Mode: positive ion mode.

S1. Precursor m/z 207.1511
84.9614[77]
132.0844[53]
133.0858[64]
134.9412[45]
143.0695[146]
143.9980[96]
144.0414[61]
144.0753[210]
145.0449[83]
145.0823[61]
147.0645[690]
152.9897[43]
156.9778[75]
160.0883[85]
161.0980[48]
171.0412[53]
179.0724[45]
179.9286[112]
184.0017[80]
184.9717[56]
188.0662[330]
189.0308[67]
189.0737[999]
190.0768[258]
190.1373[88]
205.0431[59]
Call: Ion formula C12H19N2O+; adduct and structure open. This scan alone may not settle the call. Some main peaks are unassigned, so the spectrum may be mixed. Eluted at 1.0 min.

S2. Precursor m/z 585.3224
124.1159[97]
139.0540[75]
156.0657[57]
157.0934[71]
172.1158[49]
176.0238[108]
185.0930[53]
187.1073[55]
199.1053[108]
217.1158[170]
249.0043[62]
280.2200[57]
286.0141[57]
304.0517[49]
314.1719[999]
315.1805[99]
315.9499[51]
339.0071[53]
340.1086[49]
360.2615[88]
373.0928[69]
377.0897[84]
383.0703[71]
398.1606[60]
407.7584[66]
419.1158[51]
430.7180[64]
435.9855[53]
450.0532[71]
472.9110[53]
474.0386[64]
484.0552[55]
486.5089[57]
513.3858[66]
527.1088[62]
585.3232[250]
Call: C26H45N6O9+; most likely C26H44N6O9 as [M+H]+. No structure assigned. Class: Polypeptides. This scan alone may not settle the call. Estimated probability 0.87. Eluted at 1.9 min.
Structure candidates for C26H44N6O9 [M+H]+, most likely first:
- CC(N)C(=O)NC(C(=O)NC(C(=O)N1CCCC1C(=O)N1CCCC1C(=O)NC(C(=O)O)C(C)O)C(C)O)C(C)C (in silico): 0.12
- none of these: 0.88

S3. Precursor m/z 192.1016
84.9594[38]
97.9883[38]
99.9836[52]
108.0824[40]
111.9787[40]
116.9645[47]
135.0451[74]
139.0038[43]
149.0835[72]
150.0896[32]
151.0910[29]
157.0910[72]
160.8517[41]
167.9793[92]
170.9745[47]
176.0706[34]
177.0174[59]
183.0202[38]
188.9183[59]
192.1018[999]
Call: Ion formula probably C11H14NO2+. This scan alone may not settle the call. Eluted at 2.0 min.

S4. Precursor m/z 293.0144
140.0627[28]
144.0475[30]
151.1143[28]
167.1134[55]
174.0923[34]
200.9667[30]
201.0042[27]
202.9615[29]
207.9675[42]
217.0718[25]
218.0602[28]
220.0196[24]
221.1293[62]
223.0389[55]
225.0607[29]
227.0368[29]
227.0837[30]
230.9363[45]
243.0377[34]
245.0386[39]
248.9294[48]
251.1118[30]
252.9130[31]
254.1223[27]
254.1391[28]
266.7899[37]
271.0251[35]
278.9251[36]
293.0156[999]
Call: Ion formula probably C9H10N4NaO2S2+. This scan alone may not settle the call. Eluted at 2.2 min.

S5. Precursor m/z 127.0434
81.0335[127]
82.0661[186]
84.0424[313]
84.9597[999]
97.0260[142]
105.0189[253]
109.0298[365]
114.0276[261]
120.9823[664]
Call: Not annotated. Eluted at 1.4 min.

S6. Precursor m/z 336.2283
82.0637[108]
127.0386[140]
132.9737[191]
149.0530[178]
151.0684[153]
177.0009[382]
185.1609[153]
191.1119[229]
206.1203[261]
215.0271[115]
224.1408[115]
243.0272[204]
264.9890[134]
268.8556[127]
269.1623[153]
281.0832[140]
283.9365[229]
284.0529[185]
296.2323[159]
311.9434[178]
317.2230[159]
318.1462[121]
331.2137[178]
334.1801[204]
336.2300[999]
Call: Ion formula C18H30N3O3+; adduct and structure open. This scan alone may not settle the call. Some main peaks are unassigned, so the spectrum may be mixed. Eluted at 1.4 min.

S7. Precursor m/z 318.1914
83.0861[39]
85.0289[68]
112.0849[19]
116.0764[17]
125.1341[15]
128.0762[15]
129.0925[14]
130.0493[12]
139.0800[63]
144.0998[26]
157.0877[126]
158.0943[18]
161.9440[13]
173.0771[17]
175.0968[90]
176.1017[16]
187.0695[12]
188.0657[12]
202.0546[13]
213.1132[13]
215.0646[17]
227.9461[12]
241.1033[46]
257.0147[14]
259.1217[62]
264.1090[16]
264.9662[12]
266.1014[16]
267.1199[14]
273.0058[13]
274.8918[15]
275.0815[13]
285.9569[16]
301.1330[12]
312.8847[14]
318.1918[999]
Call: Assigned ions: 213.1132 C11H17O4+, 175.0968 C8H15O4+, 85.0289 C4H5O2+, 83.0861 C6H11+. A weak lead: CAR 8:1;O2, C15H27NO6, [M+H]+. Eluted at 2.1 min.

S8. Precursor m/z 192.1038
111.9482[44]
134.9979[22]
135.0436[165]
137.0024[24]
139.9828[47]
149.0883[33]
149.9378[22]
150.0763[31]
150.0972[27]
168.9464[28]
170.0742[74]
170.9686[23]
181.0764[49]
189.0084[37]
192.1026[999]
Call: Ion formula probably C11H14NO2+. This scan alone may not settle the call. Eluted at 2.1 min.

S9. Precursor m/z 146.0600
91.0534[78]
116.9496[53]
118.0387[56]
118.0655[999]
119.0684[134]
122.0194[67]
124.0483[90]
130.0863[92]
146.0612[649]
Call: Ion formula probably C9H8NO+. This scan alone may not settle the call. Estimated probability 0.84. Eluted at 0.9 min.

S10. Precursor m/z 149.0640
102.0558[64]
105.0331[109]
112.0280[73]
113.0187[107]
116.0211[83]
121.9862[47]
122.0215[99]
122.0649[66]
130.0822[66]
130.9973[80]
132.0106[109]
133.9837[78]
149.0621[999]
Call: Ion formula probably C6H13O2S+. This scan alone may not settle the call. Eluted at 1.4 min.

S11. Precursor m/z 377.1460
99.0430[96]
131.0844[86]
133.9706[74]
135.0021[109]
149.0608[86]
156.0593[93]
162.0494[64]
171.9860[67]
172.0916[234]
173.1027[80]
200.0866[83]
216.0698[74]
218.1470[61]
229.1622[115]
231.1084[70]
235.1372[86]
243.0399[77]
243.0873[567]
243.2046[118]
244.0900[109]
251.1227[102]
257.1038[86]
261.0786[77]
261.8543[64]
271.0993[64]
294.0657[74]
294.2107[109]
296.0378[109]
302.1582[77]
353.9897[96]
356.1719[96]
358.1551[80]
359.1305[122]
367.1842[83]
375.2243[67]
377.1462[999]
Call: Peaks explained: 149.0608 C9H9O2+, 131.0844 C10H11+. [M+H]+ of C17H20N4O6; best candidate, uncertain: Riboflavin, Cc1cc2nc3c(=O)[nH]c(=O)nc-3n(CC(O)C(O)C(O)CO)c2cc1C. Eluted at 2.3 min.

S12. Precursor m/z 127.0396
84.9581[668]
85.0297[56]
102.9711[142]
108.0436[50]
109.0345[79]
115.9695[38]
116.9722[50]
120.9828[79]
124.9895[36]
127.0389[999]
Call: Ion formula probably C6H7O3+. Eluted at 1.4 min.

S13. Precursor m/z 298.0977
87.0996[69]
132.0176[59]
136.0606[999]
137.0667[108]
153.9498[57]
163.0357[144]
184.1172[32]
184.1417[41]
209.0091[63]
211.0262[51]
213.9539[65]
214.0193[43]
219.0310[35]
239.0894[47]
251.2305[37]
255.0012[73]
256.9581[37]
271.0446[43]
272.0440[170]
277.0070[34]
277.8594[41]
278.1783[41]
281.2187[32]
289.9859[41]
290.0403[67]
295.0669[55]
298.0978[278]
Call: C11H16N5O3S+; most likely C11H15N5O3S as [M+H]+. No structure assigned. This scan alone may not settle the call. Estimated probability 0.77. Eluted at 1.0 min.
Structure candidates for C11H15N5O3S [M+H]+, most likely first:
- 5'-methylthioadenosine, CSCC1OC(n2cnc3c(N)ncnc32)C(O)C1O: 0.21
- CSC1C(O)C(CO)OC1n1cnc2c(N)ncnc21: 0.06
- none of these: 0.73

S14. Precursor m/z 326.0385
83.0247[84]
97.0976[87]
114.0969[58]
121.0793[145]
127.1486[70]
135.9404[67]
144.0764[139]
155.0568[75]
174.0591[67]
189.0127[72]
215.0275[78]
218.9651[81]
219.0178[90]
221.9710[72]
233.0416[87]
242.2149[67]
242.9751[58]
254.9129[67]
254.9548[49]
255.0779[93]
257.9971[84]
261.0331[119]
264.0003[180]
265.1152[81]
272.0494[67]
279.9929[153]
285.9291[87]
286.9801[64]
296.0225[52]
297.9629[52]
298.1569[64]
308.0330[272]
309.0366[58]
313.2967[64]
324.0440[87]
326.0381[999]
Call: Fragment formulas: 264.0003 C9H6N5OS2+, 83.0247 C3H3N2O+. Ion formula probably C11H12N5O3S2+. Eluted at 1.4 min.

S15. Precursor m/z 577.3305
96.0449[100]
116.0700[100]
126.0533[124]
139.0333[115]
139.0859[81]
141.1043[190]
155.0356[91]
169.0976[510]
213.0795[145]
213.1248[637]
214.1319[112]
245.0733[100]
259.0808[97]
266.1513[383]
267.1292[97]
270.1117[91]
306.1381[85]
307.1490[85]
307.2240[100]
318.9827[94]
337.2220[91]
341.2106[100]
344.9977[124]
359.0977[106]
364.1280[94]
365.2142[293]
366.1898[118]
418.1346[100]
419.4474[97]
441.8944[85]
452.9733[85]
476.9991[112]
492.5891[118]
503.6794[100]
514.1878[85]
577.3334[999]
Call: Ion formula probably C28H45N6O7+. This scan alone may not settle the call. Estimated probability 0.62. Eluted at 2.2 min.
Structure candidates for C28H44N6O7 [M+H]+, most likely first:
- CC(N)C(=O)N1CCCC1C(=O)N1CCCC1C(=O)NC(C(=O)N1CCCC1C(=O)N1CCCC1C(=O)O)C(C)C (in silico): 0.10
- none of these: 0.90

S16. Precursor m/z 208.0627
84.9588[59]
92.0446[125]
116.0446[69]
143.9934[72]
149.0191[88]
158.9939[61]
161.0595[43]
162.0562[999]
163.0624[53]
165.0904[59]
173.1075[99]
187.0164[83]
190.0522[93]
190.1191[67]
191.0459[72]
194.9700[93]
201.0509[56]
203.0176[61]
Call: Ion formula C7H14NO4S+; adduct and structure open. This scan alone may not settle the call. Eluted at 1.5 min.

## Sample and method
Organism or sample type: Homo sapiens
Instrument: impact
Sample metadata: extract: ethanol-water (9:1); time: day 0; material: feces; clinical group: healthy; method: C18 reverse phase, ESI positive, Maxis Impact HD
Title: Malawi Legume Study
Accession: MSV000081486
